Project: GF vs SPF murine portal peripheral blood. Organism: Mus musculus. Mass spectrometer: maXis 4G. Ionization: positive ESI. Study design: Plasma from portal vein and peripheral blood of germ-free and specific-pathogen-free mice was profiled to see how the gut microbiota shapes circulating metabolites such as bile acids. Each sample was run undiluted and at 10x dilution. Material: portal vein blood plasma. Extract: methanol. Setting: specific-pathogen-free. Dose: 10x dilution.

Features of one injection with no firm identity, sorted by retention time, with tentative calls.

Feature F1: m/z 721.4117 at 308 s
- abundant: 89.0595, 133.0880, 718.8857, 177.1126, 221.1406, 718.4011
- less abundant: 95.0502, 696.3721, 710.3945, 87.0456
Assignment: Unassigned.

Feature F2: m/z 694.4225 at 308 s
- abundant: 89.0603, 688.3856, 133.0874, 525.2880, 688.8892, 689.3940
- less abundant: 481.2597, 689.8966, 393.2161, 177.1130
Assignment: Not annotated.

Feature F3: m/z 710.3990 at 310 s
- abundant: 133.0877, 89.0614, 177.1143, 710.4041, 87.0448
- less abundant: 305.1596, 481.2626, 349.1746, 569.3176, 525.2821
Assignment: No confident match or formula.

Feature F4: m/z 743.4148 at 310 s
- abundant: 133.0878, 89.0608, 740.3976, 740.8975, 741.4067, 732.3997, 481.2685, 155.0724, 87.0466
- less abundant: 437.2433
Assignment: Unknown.

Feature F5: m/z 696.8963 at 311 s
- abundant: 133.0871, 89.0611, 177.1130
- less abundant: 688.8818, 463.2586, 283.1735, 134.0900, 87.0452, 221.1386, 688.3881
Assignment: No confident match or formula.

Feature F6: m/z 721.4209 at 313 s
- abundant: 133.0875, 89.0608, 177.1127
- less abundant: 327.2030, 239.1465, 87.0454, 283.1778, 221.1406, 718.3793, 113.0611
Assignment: Not annotated.

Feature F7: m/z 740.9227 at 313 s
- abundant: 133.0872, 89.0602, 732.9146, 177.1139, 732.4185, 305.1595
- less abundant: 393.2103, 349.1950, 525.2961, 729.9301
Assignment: Unknown.

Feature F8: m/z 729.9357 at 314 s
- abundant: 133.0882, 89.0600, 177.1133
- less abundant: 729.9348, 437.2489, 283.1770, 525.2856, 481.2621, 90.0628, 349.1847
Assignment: Unassigned.
